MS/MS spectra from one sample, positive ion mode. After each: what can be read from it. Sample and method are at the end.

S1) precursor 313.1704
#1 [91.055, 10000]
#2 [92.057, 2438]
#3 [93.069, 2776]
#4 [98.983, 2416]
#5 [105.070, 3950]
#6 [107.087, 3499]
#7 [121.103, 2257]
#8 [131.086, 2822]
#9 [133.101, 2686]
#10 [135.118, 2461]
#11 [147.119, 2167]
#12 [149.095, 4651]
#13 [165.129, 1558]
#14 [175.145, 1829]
Small ions: 133.101 C10H13+, 105.070 C8H9+. Retention time: 3.4 min.

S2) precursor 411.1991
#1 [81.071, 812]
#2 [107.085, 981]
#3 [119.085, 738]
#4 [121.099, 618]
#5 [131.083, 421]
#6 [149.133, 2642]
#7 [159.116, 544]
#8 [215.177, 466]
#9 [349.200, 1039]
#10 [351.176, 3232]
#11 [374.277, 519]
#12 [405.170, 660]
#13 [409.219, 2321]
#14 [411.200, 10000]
Ion formula probably C19H32NaO8+. Retention time: 3.5 min.

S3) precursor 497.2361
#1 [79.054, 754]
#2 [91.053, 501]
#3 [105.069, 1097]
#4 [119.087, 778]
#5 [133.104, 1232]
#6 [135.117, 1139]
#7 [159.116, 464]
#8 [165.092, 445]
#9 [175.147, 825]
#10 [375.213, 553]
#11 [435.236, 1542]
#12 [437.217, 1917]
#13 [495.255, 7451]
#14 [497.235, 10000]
Ion formula probably C23H38NaO10+. Retention time: 3.5 min.

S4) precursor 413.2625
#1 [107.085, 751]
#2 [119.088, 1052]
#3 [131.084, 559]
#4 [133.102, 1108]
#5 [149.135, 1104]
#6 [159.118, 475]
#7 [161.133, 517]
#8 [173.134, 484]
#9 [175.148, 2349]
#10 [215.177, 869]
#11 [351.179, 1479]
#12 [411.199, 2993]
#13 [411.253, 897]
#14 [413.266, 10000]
Small ions: 133.102 C10H13+, 107.085 C8H11+. Retention time: 3.5 min.

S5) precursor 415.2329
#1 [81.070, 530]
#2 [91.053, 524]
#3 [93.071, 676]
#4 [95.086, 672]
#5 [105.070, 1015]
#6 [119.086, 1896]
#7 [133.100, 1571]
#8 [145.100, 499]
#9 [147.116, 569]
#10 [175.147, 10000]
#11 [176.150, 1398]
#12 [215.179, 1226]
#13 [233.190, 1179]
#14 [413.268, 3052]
Likely formula C21H34O8 ([M+H]+, ion C21H35O8+). Retention time: 3.5 min.

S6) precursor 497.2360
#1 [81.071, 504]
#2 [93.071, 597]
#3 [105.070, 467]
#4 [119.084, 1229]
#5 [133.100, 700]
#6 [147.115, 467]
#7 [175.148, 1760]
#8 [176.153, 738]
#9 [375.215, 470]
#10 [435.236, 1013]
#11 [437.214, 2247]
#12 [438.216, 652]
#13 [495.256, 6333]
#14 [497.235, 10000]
Ion formula probably C23H38NaO10+. Retention time: 3.5 min.

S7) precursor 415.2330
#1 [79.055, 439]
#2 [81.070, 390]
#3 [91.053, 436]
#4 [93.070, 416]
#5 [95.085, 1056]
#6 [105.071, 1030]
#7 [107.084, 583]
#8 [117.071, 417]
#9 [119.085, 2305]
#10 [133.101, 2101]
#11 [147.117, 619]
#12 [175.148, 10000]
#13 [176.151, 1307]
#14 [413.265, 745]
Likely formula C21H34O8 ([M+H]+, ion C21H35O8+). Retention time: 3.5 min.
Candidates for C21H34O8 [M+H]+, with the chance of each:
CC(=O)OC(C)C=CC1=C(C)CC(OC2OC(CO)C(O)C(O)C2O)CC1(C)C (in silico), p=11%
not listed, p=89%

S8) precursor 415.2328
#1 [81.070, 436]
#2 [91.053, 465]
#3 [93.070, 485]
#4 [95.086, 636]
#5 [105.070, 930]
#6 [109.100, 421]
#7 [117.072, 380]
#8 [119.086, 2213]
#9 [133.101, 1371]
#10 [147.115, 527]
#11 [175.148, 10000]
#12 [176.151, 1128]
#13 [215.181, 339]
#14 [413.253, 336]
Likely formula C21H34O8 ([M+H]+, ion C21H35O8+). Retention time: 3.5 min.
Candidates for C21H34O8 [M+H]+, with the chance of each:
CC(=O)OC(C)C=CC1=C(C)CC(OC2OC(CO)C(O)C(O)C2O)CC1(C)C (in silico), p=11%
not listed, p=89%

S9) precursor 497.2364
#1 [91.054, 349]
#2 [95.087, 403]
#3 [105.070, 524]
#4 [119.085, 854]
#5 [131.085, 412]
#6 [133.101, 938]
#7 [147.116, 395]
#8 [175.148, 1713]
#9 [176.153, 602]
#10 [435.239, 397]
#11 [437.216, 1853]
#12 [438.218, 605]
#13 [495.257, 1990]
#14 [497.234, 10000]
Ion formula probably C23H38NaO10+. Retention time: 3.5 min.

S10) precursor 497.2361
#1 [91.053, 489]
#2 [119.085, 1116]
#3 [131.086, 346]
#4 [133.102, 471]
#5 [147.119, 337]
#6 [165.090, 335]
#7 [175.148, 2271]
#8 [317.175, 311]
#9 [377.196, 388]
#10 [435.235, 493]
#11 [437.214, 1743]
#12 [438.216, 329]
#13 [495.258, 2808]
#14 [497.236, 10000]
Ion formula probably C23H38NaO10+. Retention time: 3.6 min.

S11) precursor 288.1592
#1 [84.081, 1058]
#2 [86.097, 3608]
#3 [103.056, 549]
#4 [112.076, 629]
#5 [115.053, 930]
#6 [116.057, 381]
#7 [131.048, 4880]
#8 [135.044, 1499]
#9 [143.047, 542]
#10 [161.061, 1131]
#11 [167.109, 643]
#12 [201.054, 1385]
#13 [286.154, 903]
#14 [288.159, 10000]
Small ions: 86.097 C5H12N+, 84.081 C5H10N+. Possible markers: 86.097 (leucine or isoleucine immonium), 84.081 (lysine or pipecolate immonium). Retention time: 3.6 min.

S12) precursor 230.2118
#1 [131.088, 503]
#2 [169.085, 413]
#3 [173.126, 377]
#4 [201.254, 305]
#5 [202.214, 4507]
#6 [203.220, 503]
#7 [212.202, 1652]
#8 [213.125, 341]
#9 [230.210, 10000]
Ion formula probably C13H28NO2+. This spectrum alone may not be enough to confirm it. Retention time: 3.6 min.

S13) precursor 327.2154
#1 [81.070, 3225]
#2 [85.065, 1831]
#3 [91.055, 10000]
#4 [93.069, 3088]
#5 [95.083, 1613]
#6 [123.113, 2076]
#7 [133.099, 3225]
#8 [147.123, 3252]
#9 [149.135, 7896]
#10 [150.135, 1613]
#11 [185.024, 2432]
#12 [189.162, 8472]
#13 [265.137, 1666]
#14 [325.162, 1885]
Small ions: 85.065 C5H9O+, 81.070 C6H9+. Retention time: 3.6 min.

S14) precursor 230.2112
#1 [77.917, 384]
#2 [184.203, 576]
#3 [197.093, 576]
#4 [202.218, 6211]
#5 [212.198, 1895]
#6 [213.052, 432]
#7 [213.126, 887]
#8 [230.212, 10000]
Ion formula probably C13H28NO2+. This spectrum alone may not be enough to confirm it. Retention time: 3.6 min.

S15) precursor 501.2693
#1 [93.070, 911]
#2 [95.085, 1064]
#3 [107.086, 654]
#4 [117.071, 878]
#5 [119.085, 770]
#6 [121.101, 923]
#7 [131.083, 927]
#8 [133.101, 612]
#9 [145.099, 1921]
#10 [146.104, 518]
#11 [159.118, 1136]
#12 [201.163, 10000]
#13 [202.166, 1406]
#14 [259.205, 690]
Ion formula probably C25H41O10+. Retention time: 3.6 min.

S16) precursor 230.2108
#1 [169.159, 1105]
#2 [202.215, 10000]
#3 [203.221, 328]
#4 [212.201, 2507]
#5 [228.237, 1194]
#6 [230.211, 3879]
Ion formula probably C13H28NO2+. Retention time: 3.6 min.

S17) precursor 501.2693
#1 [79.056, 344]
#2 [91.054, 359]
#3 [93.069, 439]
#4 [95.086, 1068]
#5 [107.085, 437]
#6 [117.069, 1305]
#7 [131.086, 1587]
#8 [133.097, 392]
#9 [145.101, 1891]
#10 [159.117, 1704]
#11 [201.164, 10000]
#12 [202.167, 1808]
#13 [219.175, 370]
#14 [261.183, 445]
Ion formula probably C25H41O10+. Retention time: 3.6 min.

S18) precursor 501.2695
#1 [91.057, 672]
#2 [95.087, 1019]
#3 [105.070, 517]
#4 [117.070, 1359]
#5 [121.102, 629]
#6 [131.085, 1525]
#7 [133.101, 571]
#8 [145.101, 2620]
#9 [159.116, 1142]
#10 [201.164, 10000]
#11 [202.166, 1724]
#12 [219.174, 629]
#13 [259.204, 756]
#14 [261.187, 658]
Likely formula C25H40O10 ([M+H]+, ion C25H41O10+). Retention time: 3.7 min.

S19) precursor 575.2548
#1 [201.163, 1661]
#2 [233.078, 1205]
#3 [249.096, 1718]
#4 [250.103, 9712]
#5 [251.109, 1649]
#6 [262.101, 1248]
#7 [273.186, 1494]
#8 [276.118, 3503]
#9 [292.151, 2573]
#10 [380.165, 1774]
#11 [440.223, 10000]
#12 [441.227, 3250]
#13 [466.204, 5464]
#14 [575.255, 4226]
Likely para-Hydroxyatorvastatin, CC(C)c1c(C(=O)Nc2ccc(O)cc2)c(-c2ccccc2)c(-c2ccc(F)cc2)n1CCC(O)CC(O)CC(=O)O (C33H35FN2O6, [M+H]+). Likely class: Pyrroles. Retention time: 3.7 min.
Candidates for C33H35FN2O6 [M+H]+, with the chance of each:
para-Hydroxyatorvastatin, CC(C)c1c(C(=O)Nc2ccc(O)cc2)c(-c2ccccc2)c(-c2ccc(F)cc2)n1CCC(O)CC(O)CC(=O)O, p=79%
ortho-Hydroxyatorvastatin, CC(C)c1c(C(=O)Nc2ccccc2O)c(-c2ccccc2)c(-c2ccc(F)cc2)n1CCC(O)CC(O)CC(=O)O, p=12%
not listed, p=9%

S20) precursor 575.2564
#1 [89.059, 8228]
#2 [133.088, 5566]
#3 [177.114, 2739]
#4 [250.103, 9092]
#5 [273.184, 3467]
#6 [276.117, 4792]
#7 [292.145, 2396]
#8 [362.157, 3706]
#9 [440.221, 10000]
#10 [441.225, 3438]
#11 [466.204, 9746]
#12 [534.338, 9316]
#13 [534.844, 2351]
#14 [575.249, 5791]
Small ions: 89.059 C4H9O2+. Possible markers: 89.059 (polyethylene glycol unit). Retention time: 3.7 min.

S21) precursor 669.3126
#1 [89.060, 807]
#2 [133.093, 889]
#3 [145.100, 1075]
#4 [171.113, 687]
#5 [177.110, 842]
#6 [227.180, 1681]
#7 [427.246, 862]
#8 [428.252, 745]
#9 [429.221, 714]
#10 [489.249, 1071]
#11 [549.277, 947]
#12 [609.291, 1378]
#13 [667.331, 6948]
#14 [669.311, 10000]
Precursor loses C2H4O2 to 609.291, C6H12O6 to 489.249. Small ions: 171.113 C8H15N2O2+, 89.060 C4H9O2+. Retention time: 3.7 min.

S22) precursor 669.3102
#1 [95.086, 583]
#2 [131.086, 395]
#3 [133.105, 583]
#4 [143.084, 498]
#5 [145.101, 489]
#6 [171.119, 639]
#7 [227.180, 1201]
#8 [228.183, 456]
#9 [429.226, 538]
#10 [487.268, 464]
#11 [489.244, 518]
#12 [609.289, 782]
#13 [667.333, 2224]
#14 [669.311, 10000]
Ion formula probably C31H50NaO14+. Retention time: 3.7 min.

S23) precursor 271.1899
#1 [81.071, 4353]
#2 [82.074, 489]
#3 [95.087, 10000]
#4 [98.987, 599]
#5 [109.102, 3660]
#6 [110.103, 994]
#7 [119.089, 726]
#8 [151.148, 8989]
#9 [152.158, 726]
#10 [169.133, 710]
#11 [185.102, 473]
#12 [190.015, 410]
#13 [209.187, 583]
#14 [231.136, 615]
Likely formula C15H26O4 ([M+H]+, ion C15H27O4+). A better scan would help confirm this. Retention time: 3.8 min.

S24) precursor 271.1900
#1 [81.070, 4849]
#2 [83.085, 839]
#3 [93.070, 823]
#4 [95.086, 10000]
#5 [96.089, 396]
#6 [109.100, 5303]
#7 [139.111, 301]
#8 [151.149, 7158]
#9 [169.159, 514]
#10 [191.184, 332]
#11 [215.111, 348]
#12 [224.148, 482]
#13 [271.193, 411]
Likely formula C15H26O4 ([M+H]+, ion C15H27O4+). Retention time: 3.8 min.

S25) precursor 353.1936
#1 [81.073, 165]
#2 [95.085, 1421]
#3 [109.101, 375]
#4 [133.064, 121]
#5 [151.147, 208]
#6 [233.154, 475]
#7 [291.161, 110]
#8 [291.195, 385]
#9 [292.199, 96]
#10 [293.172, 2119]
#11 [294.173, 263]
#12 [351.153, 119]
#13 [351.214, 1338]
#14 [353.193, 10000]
Precursor loses C2H4O2 to 293.172. Small ions: 109.101 C8H13+, 95.085 C7H11+. Retention time: 3.8 min.

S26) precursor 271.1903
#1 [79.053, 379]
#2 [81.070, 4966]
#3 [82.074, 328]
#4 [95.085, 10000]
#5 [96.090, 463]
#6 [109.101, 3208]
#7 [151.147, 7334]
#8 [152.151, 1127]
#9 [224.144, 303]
Likely formula C15H26O4 ([M+H]+, ion C15H27O4+). Retention time: 3.8 min.

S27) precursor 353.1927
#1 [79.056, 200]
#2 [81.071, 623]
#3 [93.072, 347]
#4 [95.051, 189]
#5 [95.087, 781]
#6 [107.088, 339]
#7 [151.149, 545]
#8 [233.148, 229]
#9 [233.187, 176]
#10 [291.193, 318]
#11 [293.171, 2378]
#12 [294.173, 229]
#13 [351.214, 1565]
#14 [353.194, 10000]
Precursor loses C2H4O2 to 293.171. Retention time: 3.8 min.

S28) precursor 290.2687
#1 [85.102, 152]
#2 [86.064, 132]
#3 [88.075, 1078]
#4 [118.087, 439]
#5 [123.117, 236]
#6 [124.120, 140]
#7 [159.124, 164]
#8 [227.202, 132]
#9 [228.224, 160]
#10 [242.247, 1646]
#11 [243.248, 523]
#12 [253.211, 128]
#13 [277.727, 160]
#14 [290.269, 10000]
Ion formula probably C16H36NO3+. Retention time: 3.8 min.
Candidates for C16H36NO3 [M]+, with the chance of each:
dodecyl-hydroxy-bis(2-hydroxyethyl)azanium, CCCCCCCCCCCC[N+](O)(CCO)CCO, p=43%
not listed, p=57%

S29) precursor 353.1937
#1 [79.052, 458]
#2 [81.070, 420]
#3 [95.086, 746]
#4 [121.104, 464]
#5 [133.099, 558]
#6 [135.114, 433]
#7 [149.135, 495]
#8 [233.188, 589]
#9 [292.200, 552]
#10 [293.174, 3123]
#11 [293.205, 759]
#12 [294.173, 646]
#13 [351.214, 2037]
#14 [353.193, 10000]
Likely formula C17H30O6 ([M+Na]+, ion C17H30NaO6+). A better scan would help confirm this. Retention time: 3.8 min.
Candidates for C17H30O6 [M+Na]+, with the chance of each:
(3,7-diacetyloxy-2,8-dimethylnonan-5-yl) acetate, CC(=O)OC(CC(OC(C)=O)C(C)C)CC(OC(C)=O)C(C)C, p=9%
2,2-bis(acetyloxymethyl)nonyl acetate, CCCCCCCC(COC(C)=O)(COC(C)=O)COC(C)=O, p=9%
not listed, p=82%

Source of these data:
Source: Homo sapiens
Instrument: maXis
Preparation in this study: Fecal extracts analysed by untargeted LC-MS/MS on a Bruker maXis qTOF mass spectrometer.
Material: feces
Method: maXis qTOF LC-MS/MS
Plant types per week: fewer than 5
Study: Feature-Based Molecular Networking Workshop - American Gut subset with metadata for plant consumption
Accession: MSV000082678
